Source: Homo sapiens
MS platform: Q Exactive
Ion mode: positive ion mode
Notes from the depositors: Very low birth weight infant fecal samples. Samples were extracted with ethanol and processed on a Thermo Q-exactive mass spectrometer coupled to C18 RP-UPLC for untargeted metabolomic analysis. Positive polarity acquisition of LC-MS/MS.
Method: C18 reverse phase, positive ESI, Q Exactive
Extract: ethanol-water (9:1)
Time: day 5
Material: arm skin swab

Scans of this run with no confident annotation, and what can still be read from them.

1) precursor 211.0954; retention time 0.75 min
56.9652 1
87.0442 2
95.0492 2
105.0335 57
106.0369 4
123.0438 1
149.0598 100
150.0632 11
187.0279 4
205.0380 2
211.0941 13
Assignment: Tentatively 2-(2-Hydroxyethoxy)ethyl benzoate, O=C(OCCOCCO)c1ccccc1 or a related isomer (C11H14O4, [M+H]+). Class: Benzene and substituted derivatives.
Peak assignments: 105.0335 = C7H5O+; 149.0598 = C9H9O2+ loss of C2H6O2; 211.0941 = C11H15O4+ precursor
Chance of each structure for C11H14O4 [M+H]+: 2-(2-Hydroxyethoxy)ethyl benzoate, O=C(OCCOCCO)c1ccccc1 (0.44); something else (0.56)

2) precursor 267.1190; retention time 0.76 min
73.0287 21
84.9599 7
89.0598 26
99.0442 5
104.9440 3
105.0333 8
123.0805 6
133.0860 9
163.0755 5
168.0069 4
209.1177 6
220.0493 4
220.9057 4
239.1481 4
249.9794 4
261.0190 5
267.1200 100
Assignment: Tentative composition C12H20NaO5+.
Peak assignments: 73.0287 = C3H5O2+; 89.0598 = C4H9O2+; 99.0442 = C5H7O2+; 105.0333 = C7H5O+; 123.0805 = C8H11O+; 133.0860 = C6H13O3+; 163.0755 = C10H11O2+; 209.1177 = C12H17O3+ loss of H3NaO2; 267.1200 = C12H20NaO5+ precursor

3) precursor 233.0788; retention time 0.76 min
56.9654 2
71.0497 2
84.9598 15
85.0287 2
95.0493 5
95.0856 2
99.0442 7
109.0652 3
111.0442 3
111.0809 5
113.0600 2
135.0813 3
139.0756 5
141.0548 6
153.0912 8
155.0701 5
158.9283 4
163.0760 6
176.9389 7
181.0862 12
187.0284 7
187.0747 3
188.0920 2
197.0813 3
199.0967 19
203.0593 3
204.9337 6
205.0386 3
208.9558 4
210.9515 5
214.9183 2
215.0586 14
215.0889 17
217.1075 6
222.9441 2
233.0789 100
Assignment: Tentative composition C11H14NaO4+. This ion alone may not settle the call.

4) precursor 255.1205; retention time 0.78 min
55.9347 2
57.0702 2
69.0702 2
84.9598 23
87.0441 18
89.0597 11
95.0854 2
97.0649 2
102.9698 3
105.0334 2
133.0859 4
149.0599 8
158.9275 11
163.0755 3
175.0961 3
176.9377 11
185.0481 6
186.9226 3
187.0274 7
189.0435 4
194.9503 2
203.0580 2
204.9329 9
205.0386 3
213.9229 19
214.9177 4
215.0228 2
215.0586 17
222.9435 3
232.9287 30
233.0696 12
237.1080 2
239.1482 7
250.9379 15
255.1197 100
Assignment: Tentative composition C11H20NaO5+. A better scan would help confirm this.

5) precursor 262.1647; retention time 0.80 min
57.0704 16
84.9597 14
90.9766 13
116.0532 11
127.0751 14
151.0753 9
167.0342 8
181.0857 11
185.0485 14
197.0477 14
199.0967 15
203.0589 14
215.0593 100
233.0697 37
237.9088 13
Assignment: The ion is C12H24NO5+. A better scan would help confirm this.

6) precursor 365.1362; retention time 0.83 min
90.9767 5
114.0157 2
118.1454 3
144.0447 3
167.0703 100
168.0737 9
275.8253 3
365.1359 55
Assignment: Tentative composition C20H22NaO5+. A better scan would help confirm this.
Peak assignments: 167.0703 = C9H11O3+; 365.1359 = C20H22NaO5+ precursor

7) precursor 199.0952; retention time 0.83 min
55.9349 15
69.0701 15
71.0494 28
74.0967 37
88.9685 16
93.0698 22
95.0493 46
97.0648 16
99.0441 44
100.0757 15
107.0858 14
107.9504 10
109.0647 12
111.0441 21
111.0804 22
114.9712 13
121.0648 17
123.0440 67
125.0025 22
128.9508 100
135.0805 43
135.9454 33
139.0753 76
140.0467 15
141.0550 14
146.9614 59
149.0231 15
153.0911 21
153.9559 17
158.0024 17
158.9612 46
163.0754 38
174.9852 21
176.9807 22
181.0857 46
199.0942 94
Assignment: Neutral losses: H2O to 181.0857. Small ions: 141.0550 C7H9O3+, 107.0858 C8H11+, 93.0698 C7H9+, 71.0494 C4H7O+, 69.0701 C5H9+.

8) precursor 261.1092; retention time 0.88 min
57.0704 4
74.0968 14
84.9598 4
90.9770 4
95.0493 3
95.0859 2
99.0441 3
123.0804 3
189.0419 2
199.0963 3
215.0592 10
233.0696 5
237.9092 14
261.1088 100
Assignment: Tentative composition C13H18NaO4+. This ion alone may not settle the call.

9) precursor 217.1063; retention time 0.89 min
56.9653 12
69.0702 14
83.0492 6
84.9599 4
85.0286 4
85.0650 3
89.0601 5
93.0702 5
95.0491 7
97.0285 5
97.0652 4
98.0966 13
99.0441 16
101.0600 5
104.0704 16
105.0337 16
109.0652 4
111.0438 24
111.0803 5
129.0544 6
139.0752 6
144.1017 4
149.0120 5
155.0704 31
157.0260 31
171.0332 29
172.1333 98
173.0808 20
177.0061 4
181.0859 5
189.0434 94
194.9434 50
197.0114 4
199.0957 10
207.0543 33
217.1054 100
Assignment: Tentative composition C9H14N4NaO+. A better scan would help confirm this. Some main peaks are unassigned, so the spectrum may be mixed.

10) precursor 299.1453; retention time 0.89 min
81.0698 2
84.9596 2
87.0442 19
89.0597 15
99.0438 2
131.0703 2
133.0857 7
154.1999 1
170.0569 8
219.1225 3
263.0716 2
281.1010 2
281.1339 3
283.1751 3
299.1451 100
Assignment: Neutral losses: H2O to 281.1339. Small ions: 89.0597 C4H9O2+, 87.0442 C4H7O2+, 81.0698 C6H9+. Commonly read as 89.0597 (polyethylene glycol unit), though other structures fit.

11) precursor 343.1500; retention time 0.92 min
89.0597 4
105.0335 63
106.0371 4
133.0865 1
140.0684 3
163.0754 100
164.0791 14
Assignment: Candidate ion formulas, none certain: C15H23N2O7+ 0.54. If right, neutral C15H22N2O7, [M+H]+. Under C15H23N2O7+: main product ions: 163.0754 C10H11O2+, 105.0335 C7H5O+, 89.0597 C4H9O2+.

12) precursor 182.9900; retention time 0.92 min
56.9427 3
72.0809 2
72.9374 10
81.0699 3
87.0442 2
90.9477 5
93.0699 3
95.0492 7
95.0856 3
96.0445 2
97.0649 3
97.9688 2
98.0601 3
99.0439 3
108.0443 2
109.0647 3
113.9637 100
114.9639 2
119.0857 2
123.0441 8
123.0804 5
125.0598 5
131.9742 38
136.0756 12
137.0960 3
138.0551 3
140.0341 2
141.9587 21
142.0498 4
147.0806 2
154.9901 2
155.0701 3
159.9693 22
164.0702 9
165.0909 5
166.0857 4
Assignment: Reads as inorganic or metal-containing ion. A better scan would help confirm this.

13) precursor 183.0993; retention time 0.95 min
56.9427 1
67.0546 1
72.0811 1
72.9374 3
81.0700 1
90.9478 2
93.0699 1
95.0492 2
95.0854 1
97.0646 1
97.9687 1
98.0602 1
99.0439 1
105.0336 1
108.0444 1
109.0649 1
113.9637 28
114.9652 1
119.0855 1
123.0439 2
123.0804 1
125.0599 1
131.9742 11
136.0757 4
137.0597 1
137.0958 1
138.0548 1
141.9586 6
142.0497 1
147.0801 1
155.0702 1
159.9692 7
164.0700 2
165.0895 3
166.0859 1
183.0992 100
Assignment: The ion is C6H11N6O+. A better scan would help confirm this.

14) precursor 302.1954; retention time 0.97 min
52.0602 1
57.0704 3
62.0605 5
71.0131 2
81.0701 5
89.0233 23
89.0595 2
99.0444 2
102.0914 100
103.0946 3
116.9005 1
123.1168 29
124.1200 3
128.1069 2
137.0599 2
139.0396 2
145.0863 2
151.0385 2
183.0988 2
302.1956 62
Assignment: [M+H]+ of C15H27NO5; best candidate, uncertain: CC1(C)CC(OC(=O)CCC(=O)O)CC(C)(C)N1CCO.
Peak assignments: 62.0605 = C2H8NO+; 81.0701 = C6H9+; 89.0233 = C3H5O3+; 102.0914 = C5H12NO+; 123.1168 = C9H15+; 302.1956 = C15H28NO5+ precursor
Chance of each structure for C15H27NO5 [M+H]+: CC1(C)CC(OC(=O)CCC(=O)O)CC(C)(C)N1CCO (0.63); CC1(C)CC(O)CC(C)(C)N1CCOC(=O)CCC(=O)O (0.05); CCON1C(C)(C)CC(OC(=O)CCC(=O)O)CC1(C)C (0.04); CC(O)N1C(C)(C)CC(OC(=O)CCC(=O)O)CC1(C)C (0.03); something else (0.25)

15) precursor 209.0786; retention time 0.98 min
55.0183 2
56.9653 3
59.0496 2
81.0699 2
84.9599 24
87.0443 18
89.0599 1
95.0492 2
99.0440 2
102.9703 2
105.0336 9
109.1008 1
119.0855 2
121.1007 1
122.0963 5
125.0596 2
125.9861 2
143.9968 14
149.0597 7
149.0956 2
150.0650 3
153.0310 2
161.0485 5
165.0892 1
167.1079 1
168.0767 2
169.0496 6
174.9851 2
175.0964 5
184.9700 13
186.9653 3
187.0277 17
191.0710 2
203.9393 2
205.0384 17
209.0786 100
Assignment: The ion is C9H14NaO4+. This ion alone may not settle the call.

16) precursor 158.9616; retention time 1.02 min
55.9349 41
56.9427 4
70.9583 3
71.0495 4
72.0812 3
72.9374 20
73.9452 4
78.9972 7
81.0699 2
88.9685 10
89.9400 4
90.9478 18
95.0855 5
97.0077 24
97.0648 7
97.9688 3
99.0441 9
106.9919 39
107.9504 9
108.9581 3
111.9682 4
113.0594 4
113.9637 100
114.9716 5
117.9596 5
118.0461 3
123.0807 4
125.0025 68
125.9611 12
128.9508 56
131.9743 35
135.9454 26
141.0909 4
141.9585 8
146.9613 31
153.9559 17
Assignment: Reads as inorganic or metal-containing ion.
